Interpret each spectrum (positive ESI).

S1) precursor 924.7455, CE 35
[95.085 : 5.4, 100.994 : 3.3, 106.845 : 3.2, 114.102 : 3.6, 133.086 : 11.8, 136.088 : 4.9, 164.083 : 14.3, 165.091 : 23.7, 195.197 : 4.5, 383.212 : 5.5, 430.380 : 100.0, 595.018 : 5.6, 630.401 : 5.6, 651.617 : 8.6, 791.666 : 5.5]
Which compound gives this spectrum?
Low-mass fragments fit 165.091 C10H13O2+, 95.085 C7H11+. The spectrum may be mixed. RT 868 s.

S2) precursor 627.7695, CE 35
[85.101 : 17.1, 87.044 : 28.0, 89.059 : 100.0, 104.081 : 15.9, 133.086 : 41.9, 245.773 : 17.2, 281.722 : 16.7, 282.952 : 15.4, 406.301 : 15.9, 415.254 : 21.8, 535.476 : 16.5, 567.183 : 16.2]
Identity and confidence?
Low-mass fragments fit 104.081 C3H10N3O+, 89.059 C4H9O2+, 87.044 C4H7O2+, 85.101 C6H13+. Possible markers: 89.059 (polyethylene glycol unit). The spectrum may be mixed. RT 868 s.

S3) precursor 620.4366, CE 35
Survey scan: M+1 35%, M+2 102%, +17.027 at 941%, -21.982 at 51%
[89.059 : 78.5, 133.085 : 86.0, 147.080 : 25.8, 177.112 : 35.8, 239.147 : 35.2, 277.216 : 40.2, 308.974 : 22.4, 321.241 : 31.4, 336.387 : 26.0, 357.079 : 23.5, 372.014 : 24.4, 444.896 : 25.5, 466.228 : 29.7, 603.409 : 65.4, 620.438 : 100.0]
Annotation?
[M+NH4]+ of C32H58O10; a weak lead is Igepal CA, CC(C)(C)CC(C)(C)c1ccc(OCCOCCOCCOCCOCCOCCOCCOCCOCCO)cc1 or something close to it. Likely class: Benzene and substituted derivatives. RT 868 s.
Fragment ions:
620.438 = C32H62NO10+ (precursor)
603.409 = C32H59O10+ loss of NH3
321.241 = C20H33O3+
277.216 = C18H29O2+
239.147 = C10H23O6+
177.112 = C8H17O4+
147.080 = C10H11O+
89.059 = C4H9O2+
Ranked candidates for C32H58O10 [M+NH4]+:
Igepal CA, CC(C)(C)CC(C)(C)c1ccc(OCCOCCOCCOCCOCCOCCOCCOCCOCCO)cc1, p=0.37
CCCCCCCCc1ccc(OCCOCCOCCOCCOCCOCCOCCOCCOCCO)cc1, p=0.06
not listed, p=0.57

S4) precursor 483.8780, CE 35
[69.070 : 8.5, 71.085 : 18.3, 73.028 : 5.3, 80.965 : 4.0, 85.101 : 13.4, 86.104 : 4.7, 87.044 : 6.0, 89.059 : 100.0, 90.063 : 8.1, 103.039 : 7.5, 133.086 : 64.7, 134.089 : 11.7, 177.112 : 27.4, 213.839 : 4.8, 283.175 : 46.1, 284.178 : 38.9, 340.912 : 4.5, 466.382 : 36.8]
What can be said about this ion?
Low-mass fragments fit 103.039 C4H7O3+, 89.059 C4H9O2+, 87.044 C4H7O2+, 85.101 C6H13+, 73.028 C3H5O2+, 71.085 C5H11+, 69.070 C5H9+. Possible markers: 89.059 (polyethylene glycol unit). The spectrum may be mixed. RT 868 s.

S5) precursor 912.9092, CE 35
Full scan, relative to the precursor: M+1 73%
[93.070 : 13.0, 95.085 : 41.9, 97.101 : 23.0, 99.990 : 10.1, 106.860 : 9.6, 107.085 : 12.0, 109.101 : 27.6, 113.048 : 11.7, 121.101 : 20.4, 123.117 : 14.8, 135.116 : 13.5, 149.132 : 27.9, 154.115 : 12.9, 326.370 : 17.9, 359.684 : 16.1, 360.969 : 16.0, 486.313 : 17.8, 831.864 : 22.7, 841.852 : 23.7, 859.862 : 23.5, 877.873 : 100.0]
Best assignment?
Ion formula probably C61H118NO3+. RT 869 s.
Fragment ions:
877.873 = C61H113O2+ loss of H2O + NH3
859.862 = C61H111O+ loss of 2 H2O + NH3
841.852 = C61H109+ loss of H9NO3
831.864 = C60H111+ loss of CH7NO3
149.132 = C11H17+
135.116 = C10H15+
123.117 = C9H15+
121.101 = C9H13+
109.101 = C8H13+
107.085 = C8H11+
97.101 = C7H13+
95.085 = C7H11+
93.070 = C7H9+

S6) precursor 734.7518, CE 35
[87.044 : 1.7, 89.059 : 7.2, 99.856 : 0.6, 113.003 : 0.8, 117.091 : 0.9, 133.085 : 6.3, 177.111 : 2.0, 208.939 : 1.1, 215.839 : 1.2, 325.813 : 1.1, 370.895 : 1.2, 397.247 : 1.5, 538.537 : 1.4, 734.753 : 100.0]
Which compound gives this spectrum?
Low-mass fragments fit 117.091 C6H13O2+, 89.059 C4H9O2+, 87.044 C4H7O2+. Possible markers: 89.059 (polyethylene glycol unit). The spectrum may be mixed. RT 869 s.

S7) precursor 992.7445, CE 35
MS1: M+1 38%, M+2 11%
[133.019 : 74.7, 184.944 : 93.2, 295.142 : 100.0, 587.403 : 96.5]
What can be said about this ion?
Ion formula C50H106NO17+; adduct and structure open. A better scan would help confirm this. RT 869 s.

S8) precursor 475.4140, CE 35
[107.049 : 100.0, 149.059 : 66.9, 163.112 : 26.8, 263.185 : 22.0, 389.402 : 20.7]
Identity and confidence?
Ion formula probably C31H55O3+. RT 869 s.
Fragment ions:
163.112 = C11H15O+
149.059 = C9H9O2+
107.049 = C7H7O+
Ranked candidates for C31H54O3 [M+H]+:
octadecyl 3-(3-tert-butyl-4-hydroxyphenyl)propanoate, CCCCCCCCCCCCCCCCCCOC(=O)CCc1ccc(O)c(C(C)(C)C)c1, p=0.47
octadecyl 3-(2-tert-butyl-4-hydroxyphenyl)propanoate, CCCCCCCCCCCCCCCCCCOC(=O)CCc1ccc(O)cc1C(C)(C)C, p=0.03
not listed, p=0.50

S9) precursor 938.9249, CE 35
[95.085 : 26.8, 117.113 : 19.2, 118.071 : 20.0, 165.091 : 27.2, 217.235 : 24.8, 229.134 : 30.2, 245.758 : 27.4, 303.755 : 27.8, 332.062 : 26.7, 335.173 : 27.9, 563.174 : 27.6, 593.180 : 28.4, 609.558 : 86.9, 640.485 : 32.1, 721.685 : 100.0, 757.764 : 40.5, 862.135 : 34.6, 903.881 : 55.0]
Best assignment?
Low-mass fragments fit 165.091 C10H13O2+, 117.113 C4H13N4+, 95.085 C7H11+. RT 870 s.

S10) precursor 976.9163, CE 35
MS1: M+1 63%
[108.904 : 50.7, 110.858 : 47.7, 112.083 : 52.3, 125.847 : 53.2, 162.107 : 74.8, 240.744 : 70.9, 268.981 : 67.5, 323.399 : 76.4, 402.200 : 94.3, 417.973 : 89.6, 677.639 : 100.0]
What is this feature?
Ion formula probably C62H120NO6+. The selected precursor is its M+2 isotope peak. RT 870 s.

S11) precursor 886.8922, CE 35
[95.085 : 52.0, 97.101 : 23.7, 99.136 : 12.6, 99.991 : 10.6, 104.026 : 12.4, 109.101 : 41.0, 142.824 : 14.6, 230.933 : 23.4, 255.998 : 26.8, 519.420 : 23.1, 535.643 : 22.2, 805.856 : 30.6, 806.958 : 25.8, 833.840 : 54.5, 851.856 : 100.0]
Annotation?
Neutral losses: H2O + NH3 to 851.856. Low-mass fragments fit 109.101 C8H13+, 97.101 C7H13+, 95.085 C7H11+. RT 870 s.

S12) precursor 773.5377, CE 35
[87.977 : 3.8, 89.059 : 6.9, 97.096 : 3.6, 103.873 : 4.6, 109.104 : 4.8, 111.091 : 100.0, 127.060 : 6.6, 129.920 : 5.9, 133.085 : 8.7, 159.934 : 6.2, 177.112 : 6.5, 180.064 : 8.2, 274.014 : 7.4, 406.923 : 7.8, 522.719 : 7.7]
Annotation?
Low-mass fragments fit 111.091 C6H11N2+, 89.059 C4H9O2+. The spectrum may be mixed. RT 870 s.

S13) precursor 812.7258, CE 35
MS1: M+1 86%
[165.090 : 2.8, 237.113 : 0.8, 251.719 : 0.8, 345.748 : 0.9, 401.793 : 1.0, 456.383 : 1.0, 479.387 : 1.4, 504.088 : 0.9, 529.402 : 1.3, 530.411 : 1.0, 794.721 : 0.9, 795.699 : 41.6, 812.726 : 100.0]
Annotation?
Ion formula probably C56H94NO2+. RT 870 s.
Fragment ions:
812.726 = C56H94NO2+ (precursor)
795.699 = C56H91O2+ loss of NH3
165.090 = C10H13O2+

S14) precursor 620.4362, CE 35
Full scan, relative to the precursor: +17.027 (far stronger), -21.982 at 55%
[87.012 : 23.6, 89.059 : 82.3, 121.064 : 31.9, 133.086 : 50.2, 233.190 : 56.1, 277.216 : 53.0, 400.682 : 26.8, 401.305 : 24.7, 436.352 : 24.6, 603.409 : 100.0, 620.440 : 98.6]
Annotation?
Neutral losses: NH3 to 603.409. Low-mass fragments fit 121.064 C8H9O+, 89.059 C4H9O2+. Possible markers: 89.059 (polyethylene glycol unit). RT 871 s.

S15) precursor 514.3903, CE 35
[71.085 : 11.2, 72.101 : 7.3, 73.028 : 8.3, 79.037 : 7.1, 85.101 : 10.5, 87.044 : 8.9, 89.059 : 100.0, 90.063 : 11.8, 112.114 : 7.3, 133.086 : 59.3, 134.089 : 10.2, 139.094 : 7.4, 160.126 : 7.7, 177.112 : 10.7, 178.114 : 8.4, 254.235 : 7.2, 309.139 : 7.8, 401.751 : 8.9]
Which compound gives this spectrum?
Low-mass fragments fit 89.059 C4H9O2+, 87.044 C4H7O2+, 85.101 C6H13+, 73.028 C3H5O2+, 71.085 C5H11+. Possible markers: 89.059 (polyethylene glycol unit). The spectrum may be mixed. RT 871 s.

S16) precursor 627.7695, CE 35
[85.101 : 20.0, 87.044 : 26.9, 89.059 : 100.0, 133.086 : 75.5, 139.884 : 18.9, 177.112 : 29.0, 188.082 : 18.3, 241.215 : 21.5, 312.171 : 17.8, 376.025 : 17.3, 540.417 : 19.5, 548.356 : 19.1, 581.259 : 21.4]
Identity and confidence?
Low-mass fragments fit 89.059 C4H9O2+, 87.044 C4H7O2+, 85.101 C6H13+. Possible markers: 89.059 (polyethylene glycol unit). RT 871 s.

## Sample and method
Source: Homo sapiens
MS platform: Obitrap ID-X Tribrid
Study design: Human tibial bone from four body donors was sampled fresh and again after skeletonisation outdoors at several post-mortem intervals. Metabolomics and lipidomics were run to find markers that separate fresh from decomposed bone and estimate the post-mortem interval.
Clinical group: deceased body donor
Material: tibial bone
Method: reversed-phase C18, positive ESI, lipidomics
Decomposition stage: Skeletonised
Time: 219 days post-mortem
Study: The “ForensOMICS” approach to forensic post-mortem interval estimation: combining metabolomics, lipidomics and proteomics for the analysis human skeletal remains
